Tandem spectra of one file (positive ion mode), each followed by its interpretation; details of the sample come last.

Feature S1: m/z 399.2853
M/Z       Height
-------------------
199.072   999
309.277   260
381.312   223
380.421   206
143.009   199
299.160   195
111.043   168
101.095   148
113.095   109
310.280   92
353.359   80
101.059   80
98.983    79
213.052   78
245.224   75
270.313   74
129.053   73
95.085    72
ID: Low-mass fragments fit 101.059 C5H9O2+, 95.085 C7H11+. Ranked ion formulas (unconfirmed): C24H40NaO3+, score 0.17. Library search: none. Observed at 39.1 min.

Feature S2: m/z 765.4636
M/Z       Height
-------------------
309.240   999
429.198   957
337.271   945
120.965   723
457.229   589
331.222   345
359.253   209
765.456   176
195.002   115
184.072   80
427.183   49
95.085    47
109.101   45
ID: Fragment formulas: 429.198 C19H35NaO7P+, 309.240 C19H33O3+. Tentative composition C40H71NaO10P+. Observed at 39.2 min.

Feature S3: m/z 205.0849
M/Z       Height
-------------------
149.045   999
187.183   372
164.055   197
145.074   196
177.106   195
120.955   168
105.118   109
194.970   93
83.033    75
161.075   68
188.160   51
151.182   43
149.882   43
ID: Tentative composition C12H13O3+. A better scan would help confirm this. Some main peaks are unassigned, so the spectrum may be mixed. Observed at 39.2 min.

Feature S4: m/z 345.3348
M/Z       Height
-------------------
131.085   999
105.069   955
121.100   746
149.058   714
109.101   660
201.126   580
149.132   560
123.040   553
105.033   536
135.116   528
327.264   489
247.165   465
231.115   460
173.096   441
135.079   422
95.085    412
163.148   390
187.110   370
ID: Tentative composition C21H45O3+. A better scan would help confirm this. Observed at 39.3 min.

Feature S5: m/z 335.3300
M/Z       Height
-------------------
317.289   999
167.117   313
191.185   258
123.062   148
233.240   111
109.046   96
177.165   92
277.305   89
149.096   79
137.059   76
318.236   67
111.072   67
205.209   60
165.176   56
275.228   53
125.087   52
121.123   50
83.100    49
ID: The ion is C23H43O+. A better scan would help confirm this. Some main peaks are unassigned, so the spectrum may be mixed. Observed at 39.4 min.

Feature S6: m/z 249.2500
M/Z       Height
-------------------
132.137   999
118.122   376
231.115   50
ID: Formula: undetermined. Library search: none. Observed at 39.5 min.

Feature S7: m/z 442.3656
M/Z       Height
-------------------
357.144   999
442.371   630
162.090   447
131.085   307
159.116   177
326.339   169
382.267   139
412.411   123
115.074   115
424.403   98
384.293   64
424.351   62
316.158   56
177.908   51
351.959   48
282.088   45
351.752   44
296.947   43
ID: Low-mass fragments fit 159.116 C12H15+, 131.085 C10H11+. Formula: undetermined. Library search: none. Observed at 39.5 min.

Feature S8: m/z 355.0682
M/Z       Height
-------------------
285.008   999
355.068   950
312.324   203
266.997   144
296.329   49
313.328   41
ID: Reads as siloxane background ion. Estimated probability 0.95. Observed at 39.5 min.

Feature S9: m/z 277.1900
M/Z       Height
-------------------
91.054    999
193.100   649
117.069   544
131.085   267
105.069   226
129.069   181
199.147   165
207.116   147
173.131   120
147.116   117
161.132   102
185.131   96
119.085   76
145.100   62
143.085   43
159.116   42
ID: Low-mass fragments fit 173.131 C13H17+, 161.132 C12H17+, 147.116 C11H15+, 131.085 C10H11+, 129.069 C10H9+, 117.069 C9H9+, 105.069 C8H9+, 91.054 C7H7+. Commonly read as 91.054 (benzyl or tropylium), though other structures fit. Ranked ion formulas (unconfirmed): C16H25N2O2+, score 0.16. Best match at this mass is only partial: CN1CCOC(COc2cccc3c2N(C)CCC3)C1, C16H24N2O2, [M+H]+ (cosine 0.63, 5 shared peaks). Observed at 39.7 min.

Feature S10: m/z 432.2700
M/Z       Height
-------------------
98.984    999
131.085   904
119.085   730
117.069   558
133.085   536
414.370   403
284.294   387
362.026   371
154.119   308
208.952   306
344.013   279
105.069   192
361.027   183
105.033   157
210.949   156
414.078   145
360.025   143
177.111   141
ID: Low-mass fragments fit 131.085 C10H11+, 119.085 C9H11+, 117.069 C9H9+, 105.069 C8H9+. Formula: undetermined. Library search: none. Observed at 39.8 min.

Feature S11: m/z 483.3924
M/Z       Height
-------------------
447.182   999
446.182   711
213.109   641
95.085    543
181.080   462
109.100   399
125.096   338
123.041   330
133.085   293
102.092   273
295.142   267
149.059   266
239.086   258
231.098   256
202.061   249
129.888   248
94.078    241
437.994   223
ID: Low-mass fragments fit 125.096 C8H13O+, 109.100 C8H13+, 95.085 C7H11+. Formula: undetermined. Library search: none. Observed at 39.9 min.

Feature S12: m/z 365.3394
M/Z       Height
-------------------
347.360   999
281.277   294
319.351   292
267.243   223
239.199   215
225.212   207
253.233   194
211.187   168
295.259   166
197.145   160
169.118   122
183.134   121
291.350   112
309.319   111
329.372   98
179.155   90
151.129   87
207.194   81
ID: The ion is C24H45O2+. A better scan would help confirm this. Some main peaks are unassigned, so the spectrum may be mixed. Observed at 39.9 min.

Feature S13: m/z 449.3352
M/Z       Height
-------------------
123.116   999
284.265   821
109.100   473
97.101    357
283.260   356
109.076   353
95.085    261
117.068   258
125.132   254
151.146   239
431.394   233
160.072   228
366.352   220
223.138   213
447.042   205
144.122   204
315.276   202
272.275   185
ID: Tentative composition C26H45N2O4+. A better scan would help confirm this. Estimated probability 0.77. Observed at 40.2 min.

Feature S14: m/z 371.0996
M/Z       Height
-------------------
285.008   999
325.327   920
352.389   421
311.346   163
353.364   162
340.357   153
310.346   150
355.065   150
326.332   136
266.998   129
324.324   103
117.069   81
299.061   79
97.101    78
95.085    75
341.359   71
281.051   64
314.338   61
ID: Low-mass fragments fit 117.069 C9H9+, 97.101 C7H13+, 95.085 C7H11+. Formula: undetermined. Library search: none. Observed at 40.2 min.

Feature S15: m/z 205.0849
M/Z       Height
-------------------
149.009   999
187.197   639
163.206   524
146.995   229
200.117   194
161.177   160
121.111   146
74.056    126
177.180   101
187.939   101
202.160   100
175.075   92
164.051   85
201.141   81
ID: Tentative composition C12H13O3+. A better scan would help confirm this. Some main peaks are unassigned, so the spectrum may be mixed. Observed at 40.3 min.

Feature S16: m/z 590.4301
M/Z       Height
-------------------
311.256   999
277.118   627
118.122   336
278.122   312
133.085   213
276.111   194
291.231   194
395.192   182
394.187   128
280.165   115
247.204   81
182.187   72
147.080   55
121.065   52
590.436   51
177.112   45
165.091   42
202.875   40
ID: Low-mass fragments fit 121.065 C8H9O+, 118.122 C6H16NO+. Formula: undetermined. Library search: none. Observed at 40.6 min.

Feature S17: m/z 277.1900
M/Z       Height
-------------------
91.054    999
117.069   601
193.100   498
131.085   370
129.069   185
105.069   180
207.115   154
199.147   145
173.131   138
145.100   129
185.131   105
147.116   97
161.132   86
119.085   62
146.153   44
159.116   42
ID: Low-mass fragments fit 173.131 C13H17+, 147.116 C11H15+, 145.100 C11H13+, 131.085 C10H11+, 129.069 C10H9+, 117.069 C9H9+, 105.069 C8H9+, 91.054 C7H7+. Commonly read as 91.054 (benzyl or tropylium), though other structures fit. Ranked ion formulas (unconfirmed): C16H25N2O2+, score 0.17. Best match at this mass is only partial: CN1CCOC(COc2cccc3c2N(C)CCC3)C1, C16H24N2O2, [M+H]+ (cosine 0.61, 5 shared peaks). Observed at 40.8 min.

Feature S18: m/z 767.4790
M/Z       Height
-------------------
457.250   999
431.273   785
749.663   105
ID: Tentative composition C40H73NaO10P+. A better scan would help confirm this. Observed at 40.9 min.

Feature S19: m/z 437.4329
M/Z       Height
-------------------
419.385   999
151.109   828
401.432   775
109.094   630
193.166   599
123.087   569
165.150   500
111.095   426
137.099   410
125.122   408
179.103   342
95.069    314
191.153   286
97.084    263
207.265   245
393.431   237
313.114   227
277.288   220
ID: The ion is C29H57O2+. A better scan would help confirm this. Some main peaks are unassigned, so the spectrum may be mixed. Observed at 40.9 min.

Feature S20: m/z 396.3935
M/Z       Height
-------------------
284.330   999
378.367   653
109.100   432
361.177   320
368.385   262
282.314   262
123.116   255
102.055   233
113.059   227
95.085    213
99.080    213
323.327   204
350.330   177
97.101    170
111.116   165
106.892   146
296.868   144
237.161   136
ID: Low-mass fragments fit 123.116 C9H15+, 113.059 C6H9O2+, 111.116 C8H15+, 109.100 C8H13+, 102.055 C4H8NO2+, 99.080 C6H11O+, 97.101 C7H13+, 95.085 C7H11+. Formula: undetermined. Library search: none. Observed at 41.0 min.

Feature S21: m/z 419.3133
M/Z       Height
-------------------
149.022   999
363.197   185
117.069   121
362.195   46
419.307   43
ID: Fragment formulas: 149.022 C8H5O3+, 117.069 C9H9+. Tentatively Diisononyl phthalate, CC(C)CCCCCCOC(=O)c1ccccc1C(=O)OCCCCCCC(C)C or a related isomer (C26H42O4, [M+H]+). Estimated probability 0.60. Observed at 41.1 min.
Candidates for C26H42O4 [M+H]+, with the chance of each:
Diisononyl phthalate, CC(C)CCCCCCOC(=O)c1ccccc1C(=O)OCCCCCCC(C)C: 0.13
Octyl decyl phthalate, CCCCCCCCCCOC(=O)c1ccccc1C(=O)OCCCCCCCC: 0.06
2-O-(5-methylhexyl) 1-O-undecyl benzene-1,2-dicarboxylate, CCCCCCCCCCCOC(=O)c1ccccc1C(=O)OCCCCC(C)C: 0.04
1-O-dodecyl 2-O-(4-methylpentyl) benzene-1,2-dicarboxylate, CCCCCCCCCCCCOC(=O)c1ccccc1C(=O)OCCCC(C)C: 0.04
Dinonyl phthalate, CCCCCCCCCOC(=O)c1ccccc1C(=O)OCCCCCCCCC: 0.04
not listed: 0.69

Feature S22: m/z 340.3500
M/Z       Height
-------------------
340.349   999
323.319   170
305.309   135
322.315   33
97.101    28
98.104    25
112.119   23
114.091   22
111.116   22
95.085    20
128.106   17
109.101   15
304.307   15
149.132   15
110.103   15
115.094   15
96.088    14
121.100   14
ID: Low-mass fragments fit 121.100 C9H13+, 114.091 C6H12NO+, 111.116 C8H15+, 109.101 C8H13+, 97.101 C7H13+, 95.085 C7H11+. Formula: undetermined. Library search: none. Observed at 41.1 min.

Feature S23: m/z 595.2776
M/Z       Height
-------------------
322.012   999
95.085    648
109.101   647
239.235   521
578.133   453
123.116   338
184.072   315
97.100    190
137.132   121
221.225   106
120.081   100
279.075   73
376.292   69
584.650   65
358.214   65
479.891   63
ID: Low-mass fragments fit 137.132 C10H17+, 123.116 C9H15+, 120.081 C8H10N+, 109.101 C8H13+, 97.100 C7H13+, 95.085 C7H11+. Ranked ion formulas (unconfirmed): C36H39N2O6+, score 0.08. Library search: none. Observed at 41.1 min.

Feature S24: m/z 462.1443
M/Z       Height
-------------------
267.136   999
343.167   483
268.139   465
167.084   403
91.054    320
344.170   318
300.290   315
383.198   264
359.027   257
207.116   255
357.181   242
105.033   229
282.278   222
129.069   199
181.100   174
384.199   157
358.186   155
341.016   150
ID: Low-mass fragments fit 129.069 C10H9+, 91.054 C7H7+. Commonly read as 91.054 (benzyl or tropylium), though other structures fit. Formula: undetermined. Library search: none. Observed at 41.2 min.

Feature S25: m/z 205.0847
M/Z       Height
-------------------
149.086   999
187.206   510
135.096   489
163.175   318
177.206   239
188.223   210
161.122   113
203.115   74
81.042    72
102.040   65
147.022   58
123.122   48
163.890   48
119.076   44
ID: The ion is C12H13O3+. A better scan would help confirm this. Some main peaks are unassigned, so the spectrum may be mixed. Observed at 41.3 min.

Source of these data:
Sample origin: Homo sapiens
MS platform: LTQ Orbitrap Velos
Study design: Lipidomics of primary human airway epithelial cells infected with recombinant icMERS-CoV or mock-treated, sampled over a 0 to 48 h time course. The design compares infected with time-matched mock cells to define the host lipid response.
Treatment: icMERS-CoV infection
Material: primary human airway epithelial cells
Method: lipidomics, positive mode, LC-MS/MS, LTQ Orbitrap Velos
Extract: MPLEx chloroform/methanol, lipid phase
Time: 48 h
Title: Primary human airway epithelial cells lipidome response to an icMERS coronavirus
